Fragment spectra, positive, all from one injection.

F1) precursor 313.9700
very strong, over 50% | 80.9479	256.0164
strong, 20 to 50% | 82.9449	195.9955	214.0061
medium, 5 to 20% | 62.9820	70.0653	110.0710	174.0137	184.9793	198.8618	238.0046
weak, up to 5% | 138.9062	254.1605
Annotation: Fragments with one fitting formula: 110.0710 C5H8N3+, 70.0653 C4H8N+. tR 31 s.

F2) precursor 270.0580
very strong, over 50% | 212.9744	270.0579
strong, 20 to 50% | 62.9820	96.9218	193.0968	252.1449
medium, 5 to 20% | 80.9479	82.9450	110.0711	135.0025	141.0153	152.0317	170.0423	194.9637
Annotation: No annotation. tR 31 s.

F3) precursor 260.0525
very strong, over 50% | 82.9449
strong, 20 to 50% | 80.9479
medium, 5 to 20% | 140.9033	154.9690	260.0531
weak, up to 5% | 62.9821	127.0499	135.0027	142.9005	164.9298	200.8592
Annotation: Likely inorganic or metal-containing ion. tR 23 s.

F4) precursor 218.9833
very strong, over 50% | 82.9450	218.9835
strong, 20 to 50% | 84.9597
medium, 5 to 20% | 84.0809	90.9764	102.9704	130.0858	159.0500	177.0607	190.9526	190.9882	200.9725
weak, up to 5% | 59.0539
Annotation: Best ion formula, uncertain: C7H4N2NaO3S+. This spectrum alone may not be enough to confirm it. tR 15 s.

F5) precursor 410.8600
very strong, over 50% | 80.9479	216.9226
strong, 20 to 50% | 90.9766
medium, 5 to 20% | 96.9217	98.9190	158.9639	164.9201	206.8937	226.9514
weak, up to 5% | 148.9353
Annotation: Likely inorganic or metal-containing ion. tR 17 s.

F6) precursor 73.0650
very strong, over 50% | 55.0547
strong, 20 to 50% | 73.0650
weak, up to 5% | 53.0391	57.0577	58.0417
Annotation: Best ion formula, uncertain: C4H9O+. tR 31 s.
Peaks:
- 55.0547 C4H7+ (loss of H2O)
- 73.0650 precursor
Possible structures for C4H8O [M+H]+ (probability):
- 2-methylpropanal, CC(C)C=O 0.18
- Butanone, CCC(C)=O 0.14
- Butanal, CCCC=O 0.06
- other 0.62

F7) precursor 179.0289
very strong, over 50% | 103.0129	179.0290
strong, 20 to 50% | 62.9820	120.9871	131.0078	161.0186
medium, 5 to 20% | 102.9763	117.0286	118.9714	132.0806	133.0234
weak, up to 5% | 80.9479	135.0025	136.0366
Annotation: Neutral losses: H2O to 161.0186, CH2O2 to 133.0234. tR 28 s.

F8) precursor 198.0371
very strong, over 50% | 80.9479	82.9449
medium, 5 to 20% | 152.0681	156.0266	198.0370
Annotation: Likely inorganic or metal-containing ion. tR 26 s.

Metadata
Source: Escherichia coli
MS platform: Q Exactive
Preparation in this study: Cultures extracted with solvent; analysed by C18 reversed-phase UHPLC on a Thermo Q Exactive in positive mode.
Method: C18 RP-UHPLC positive, Q Exactive
Project: cheese cultures - Jan 2018
